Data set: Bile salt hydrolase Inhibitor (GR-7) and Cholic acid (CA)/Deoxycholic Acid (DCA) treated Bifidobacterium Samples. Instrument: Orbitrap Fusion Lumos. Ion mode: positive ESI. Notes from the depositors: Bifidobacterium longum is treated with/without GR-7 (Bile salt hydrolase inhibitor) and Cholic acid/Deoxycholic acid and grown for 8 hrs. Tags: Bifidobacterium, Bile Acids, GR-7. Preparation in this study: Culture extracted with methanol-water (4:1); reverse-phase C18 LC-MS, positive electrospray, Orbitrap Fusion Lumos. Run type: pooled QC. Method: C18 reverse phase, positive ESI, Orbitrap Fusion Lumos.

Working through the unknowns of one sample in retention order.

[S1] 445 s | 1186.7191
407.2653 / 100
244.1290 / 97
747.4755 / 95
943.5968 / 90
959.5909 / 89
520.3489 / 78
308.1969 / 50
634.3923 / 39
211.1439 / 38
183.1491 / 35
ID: C57H96N13O14+; most likely C57H95N13O14 as [M+H]+. No structure assigned. Estimated probability 0.82.
Annotated peaks: m/z 959.5909 C47H79N10O11+ | m/z 308.1969 C16H26N3O3+ | m/z 244.1290 C10H18N3O4+ | m/z 211.1439 C11H19N2O2+ | m/z 183.1491 C10H19N2O+

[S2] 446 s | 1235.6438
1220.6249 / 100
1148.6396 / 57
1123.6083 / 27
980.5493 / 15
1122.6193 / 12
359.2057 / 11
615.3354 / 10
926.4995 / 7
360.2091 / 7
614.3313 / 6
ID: The ion is C61H88N12NaO14+. Another ion of the same compound would help confirm this. Estimated probability 0.95.
Annotated peaks: m/z 1148.6396 C60H84N12O11+•

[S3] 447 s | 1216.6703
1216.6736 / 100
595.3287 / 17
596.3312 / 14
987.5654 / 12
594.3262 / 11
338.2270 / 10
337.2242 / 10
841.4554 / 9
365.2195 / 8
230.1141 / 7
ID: No formula scored well. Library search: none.

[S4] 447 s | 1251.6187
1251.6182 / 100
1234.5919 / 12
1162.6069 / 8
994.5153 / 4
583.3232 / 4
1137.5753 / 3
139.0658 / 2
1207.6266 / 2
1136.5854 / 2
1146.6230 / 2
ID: C61H88KN12O14+; most likely C61H88N12O14 as [M+K]+. No structure assigned. Another ion of the same compound would help confirm this. Estimated probability 0.81.
Annotated peaks: m/z 1251.6182 precursor | m/z 1234.5919 C61H85KN11O14+ (NH3 lost) | m/z 1207.6266 C60H88KN12O12+ (CO2 lost) | m/z 1162.6069 C59H85KN11O11+ (C2H3NO3 lost)

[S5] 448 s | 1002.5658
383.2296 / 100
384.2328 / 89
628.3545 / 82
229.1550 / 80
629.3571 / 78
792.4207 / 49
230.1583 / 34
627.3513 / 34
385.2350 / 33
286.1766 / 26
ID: C52H76N9O11+; most likely C52H75N9O11 as [M+H]+. No structure assigned. A better scan would help confirm this. Estimated probability 0.75.
Annotated peaks: m/z 792.4207 C47H58N3O8+ | m/z 229.1550 C11H21N2O3+

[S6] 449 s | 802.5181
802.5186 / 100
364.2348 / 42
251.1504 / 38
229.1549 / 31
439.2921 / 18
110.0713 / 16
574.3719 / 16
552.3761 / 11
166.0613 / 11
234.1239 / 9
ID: [M+H]+ of C40H67N9O8; a weak lead is CC(C)CC(N)C(=O)NC(Cc1cnc[nH]1)C(=O)NC(CC(C)C)C(=O)N1CCCC1C(=O)NC(CC(C)C)C(=O)N1CCCC1C(=O)NC(CC(C)C)C(=O)O or something close to it. Class: Polypeptides. Estimated probability 0.58.
Structure candidates for C40H67N9O8 [M+H]+, most likely first: CC(C)CC(N)C(=O)NC(Cc1cnc[nH]1)C(=O)NC(CC(C)C)C(=O)N1CCCC1C(=O)NC(CC(C)C)C(=O)N1CCCC1C(=O)NC(CC(C)C)C(=O)O, p=0.58 | not listed, p=0.42
Annotated peaks: m/z 802.5186 precursor | m/z 364.2348 C18H30N5O3+ | m/z 251.1504 C12H19N4O2+ | m/z 234.1239 C12H16N3O2+ | m/z 229.1549 C11H21N2O3+ | m/z 166.0613 C7H8N3O2+ | m/z 110.0713 C5H8N3+

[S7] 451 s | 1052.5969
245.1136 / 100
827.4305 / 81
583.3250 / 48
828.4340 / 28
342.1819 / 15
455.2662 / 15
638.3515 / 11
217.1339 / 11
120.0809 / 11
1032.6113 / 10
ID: Low-mass fragments fit 120.0809 C8H10N+. No formula scored well. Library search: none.

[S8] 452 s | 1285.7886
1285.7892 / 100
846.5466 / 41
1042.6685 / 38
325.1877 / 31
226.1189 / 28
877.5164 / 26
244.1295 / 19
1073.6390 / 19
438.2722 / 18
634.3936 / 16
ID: No formula scored well. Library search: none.
